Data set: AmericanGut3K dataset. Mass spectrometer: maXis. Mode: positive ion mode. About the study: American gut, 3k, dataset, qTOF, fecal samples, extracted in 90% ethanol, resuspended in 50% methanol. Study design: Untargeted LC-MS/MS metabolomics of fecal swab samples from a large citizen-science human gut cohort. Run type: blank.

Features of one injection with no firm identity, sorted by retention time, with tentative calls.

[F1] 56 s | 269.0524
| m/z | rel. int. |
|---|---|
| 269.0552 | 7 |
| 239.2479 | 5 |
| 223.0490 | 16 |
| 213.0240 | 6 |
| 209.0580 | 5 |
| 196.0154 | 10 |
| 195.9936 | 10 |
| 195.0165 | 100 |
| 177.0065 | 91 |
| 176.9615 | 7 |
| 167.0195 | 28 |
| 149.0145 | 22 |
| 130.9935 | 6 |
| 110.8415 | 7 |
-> Likely metal adduct ion.

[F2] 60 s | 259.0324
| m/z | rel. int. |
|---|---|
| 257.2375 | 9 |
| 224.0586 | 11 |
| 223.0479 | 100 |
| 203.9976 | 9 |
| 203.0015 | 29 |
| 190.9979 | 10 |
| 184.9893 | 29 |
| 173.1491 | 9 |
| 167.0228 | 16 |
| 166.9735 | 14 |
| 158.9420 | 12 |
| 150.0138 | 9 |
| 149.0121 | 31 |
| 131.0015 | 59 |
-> Likely metal adduct ion.

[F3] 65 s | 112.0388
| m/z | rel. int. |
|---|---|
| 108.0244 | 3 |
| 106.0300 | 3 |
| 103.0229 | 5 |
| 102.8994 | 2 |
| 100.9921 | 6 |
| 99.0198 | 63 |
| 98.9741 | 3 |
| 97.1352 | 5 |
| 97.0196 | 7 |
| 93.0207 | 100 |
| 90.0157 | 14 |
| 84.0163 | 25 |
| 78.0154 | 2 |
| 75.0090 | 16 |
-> Best ion formula, uncertain: C5H6NO2+.

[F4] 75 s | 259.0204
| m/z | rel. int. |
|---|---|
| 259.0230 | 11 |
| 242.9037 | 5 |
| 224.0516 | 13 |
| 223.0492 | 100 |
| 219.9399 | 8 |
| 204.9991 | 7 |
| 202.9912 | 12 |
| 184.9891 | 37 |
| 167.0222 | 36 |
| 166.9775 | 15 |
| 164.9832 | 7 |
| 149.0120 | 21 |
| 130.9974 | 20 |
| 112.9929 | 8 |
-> Probably not a sample metabolite as such: iron adduct ion, FeC10H16O2Cl+.

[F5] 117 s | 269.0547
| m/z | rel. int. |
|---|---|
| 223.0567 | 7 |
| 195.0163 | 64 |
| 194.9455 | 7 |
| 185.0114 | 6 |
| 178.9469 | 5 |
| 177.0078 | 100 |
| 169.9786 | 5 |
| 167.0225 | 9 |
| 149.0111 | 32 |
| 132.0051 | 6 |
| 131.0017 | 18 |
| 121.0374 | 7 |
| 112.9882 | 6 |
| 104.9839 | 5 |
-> Likely metal adduct ion.

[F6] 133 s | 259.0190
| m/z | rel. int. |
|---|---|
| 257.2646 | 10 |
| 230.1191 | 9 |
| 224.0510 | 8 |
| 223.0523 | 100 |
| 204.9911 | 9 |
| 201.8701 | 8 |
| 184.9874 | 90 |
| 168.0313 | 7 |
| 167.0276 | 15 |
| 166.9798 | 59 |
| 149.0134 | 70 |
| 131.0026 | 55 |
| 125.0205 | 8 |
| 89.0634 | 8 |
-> Probably not a sample metabolite as such: iron adduct ion, FeC10H16O2Cl+.

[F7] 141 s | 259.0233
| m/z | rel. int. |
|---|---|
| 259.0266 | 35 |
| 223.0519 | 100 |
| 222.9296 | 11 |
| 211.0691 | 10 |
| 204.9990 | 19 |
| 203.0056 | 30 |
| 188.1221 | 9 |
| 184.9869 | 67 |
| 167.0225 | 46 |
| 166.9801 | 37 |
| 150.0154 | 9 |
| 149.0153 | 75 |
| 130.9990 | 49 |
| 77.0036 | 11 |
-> Likely metal adduct ion.

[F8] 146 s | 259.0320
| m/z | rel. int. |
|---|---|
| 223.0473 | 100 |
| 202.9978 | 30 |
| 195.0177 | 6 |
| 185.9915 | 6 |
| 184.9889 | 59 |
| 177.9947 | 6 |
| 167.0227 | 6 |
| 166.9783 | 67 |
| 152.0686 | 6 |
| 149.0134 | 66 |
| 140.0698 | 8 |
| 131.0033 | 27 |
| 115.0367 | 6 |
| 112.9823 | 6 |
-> Likely metal adduct ion.

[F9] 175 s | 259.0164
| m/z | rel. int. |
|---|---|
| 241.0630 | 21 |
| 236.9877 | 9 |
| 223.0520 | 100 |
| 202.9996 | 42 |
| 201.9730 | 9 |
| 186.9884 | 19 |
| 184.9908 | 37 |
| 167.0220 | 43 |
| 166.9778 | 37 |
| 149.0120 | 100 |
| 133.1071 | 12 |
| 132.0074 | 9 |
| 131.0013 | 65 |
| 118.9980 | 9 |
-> Likely metal adduct ion.

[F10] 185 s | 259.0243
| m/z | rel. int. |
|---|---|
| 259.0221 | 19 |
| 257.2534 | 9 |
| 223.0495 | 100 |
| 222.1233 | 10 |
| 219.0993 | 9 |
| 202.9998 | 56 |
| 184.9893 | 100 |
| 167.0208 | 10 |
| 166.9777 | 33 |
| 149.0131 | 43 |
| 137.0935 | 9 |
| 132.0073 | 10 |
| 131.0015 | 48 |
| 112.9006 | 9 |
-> Likely metal adduct ion.

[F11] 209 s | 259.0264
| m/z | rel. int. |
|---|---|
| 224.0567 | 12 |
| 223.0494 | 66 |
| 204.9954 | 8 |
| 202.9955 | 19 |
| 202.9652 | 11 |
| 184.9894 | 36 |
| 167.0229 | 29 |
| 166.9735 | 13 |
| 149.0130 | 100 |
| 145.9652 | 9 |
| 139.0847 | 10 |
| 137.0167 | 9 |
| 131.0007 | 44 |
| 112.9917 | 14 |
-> Likely metal adduct ion.

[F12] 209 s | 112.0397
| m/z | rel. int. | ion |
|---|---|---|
| 108.0261 | 3 |  |
| 106.0261 | 7 |  |
| 103.0244 | 3 |  |
| 102.0240 | 5 |  |
| 99.0219 | 20 |  |
| 94.0231 | 4 |  |
| 93.0209 | 100 | C5H3NO+• |
| 90.0160 | 8 |  |
| 84.0396 | 2 |  |
| 84.0143 | 16 |  |
| 81.0106 | 6 |  |
| 75.0087 | 4 |  |
-> Best ion formula, uncertain: C5H6NO2+.

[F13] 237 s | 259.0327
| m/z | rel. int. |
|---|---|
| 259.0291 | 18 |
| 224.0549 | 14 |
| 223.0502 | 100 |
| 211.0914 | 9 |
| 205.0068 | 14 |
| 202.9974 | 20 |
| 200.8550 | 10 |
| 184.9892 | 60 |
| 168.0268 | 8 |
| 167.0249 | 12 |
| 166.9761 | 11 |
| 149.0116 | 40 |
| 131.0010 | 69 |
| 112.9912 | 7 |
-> Likely metal adduct ion.

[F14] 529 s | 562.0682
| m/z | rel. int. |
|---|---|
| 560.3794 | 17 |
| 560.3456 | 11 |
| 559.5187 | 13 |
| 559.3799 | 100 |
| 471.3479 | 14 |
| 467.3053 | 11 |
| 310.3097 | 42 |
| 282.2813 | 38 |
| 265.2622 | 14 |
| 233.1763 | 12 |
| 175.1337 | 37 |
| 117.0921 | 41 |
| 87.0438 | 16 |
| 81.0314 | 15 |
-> Low-mass fragments fit 87.0438 C4H7O2+. No confident formula. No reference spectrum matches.
